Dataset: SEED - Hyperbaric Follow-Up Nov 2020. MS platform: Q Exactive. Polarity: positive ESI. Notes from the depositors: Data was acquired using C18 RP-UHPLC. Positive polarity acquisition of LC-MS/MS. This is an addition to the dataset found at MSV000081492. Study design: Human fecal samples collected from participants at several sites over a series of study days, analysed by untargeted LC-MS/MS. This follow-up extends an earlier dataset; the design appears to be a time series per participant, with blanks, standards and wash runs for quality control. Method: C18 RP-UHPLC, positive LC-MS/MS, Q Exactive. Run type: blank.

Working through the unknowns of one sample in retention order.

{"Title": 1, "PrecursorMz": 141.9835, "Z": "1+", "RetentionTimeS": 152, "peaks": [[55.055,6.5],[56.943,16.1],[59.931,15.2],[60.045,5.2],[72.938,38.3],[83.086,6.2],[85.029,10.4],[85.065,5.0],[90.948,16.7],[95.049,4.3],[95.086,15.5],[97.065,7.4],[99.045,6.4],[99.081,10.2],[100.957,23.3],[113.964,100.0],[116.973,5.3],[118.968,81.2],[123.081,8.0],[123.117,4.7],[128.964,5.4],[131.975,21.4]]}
Likely inorganic or metal-containing ion. Estimated probability 0.80.

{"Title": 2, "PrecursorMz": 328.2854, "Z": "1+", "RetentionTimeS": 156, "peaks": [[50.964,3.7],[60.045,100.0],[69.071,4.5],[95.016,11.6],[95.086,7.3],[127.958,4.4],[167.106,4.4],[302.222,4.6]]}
Ion formula probably C19H38NO3+. Estimated probability 0.66.
Annotated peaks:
  60.045 C2H6NO+
  69.071 C5H9+
  95.086 C7H11+
  167.106 C10H15O2+

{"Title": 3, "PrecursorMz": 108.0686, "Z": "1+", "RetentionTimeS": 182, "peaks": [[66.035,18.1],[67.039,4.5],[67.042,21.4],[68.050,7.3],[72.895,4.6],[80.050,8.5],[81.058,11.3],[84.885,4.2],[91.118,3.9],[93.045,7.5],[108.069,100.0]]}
Precursor loses HCN to 81.058. Low-mass fragments fit 93.045 C5H5N2+, 68.050 C4H6N+.

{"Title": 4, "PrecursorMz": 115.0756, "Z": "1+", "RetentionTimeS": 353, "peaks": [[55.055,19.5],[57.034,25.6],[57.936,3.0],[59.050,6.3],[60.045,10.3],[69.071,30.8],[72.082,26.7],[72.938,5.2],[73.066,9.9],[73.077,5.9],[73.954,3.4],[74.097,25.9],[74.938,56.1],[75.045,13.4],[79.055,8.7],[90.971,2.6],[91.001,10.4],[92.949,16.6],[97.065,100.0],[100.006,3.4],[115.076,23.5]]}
Ion formula probably C6H11O2+. Another ion of the same compound would help confirm this. Estimated probability 0.52.
Annotated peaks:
  55.055 C4H7+ loss of C2H4O2
  57.034 C3H5O+ loss of C3H6O
  59.050 C3H7O+ loss of C3H4O
  69.071 C5H9+ loss of CH2O2
  73.066 C4H9O+ loss of C2H2O
  75.045 C3H7O2+ loss of C3H4
  79.055 C6H7+ loss of 2 H2O
  97.065 C6H9O+ loss of H2O
  115.076 C6H11O2+ (precursor)

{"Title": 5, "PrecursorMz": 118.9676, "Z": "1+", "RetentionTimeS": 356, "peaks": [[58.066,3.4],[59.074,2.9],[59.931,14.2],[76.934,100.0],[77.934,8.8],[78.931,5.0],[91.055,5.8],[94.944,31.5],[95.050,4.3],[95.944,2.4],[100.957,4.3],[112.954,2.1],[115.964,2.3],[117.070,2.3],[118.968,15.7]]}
Likely inorganic or metal-containing ion. Estimated probability 0.80.

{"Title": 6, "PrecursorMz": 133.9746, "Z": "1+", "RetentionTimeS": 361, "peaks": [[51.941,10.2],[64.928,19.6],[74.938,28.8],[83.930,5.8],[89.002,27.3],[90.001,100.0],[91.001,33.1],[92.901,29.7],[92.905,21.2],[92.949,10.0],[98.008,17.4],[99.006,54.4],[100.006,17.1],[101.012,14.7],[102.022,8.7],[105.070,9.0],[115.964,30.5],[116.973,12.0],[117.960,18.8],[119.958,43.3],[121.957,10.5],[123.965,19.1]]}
Precursor loses H2O to 115.964.

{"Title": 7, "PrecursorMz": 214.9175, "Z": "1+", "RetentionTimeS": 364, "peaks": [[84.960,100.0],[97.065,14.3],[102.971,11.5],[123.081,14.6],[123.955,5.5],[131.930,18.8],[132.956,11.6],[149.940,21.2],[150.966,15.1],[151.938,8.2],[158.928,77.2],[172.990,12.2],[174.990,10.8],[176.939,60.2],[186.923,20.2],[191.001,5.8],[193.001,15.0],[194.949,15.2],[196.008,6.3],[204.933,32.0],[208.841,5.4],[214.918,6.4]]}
Likely inorganic or metal-containing ion. Estimated probability 0.80.

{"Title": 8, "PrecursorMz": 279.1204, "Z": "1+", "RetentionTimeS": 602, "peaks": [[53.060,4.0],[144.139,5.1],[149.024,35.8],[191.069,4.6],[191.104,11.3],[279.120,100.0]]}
Ion formula probably C13H20NaO5+. Estimated probability 0.72.
Annotated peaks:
  149.024 C8H5O3+
  191.069 C9H12NaO3+ loss of C4H8O2
  191.104 C10H16NaO2+ loss of C3H4O3
  279.120 C13H20NaO5+ (precursor)
Candidates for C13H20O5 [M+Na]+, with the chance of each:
  2-[2-[2-(4-methoxyphenoxy)ethoxy]ethoxy]ethanol, COc1ccc(OCCOCCOCCO)cc1: 0.09
  CCOC(=O)CCC1(C(=O)OCC)CCCC1=O: 0.04
  something else: 0.87
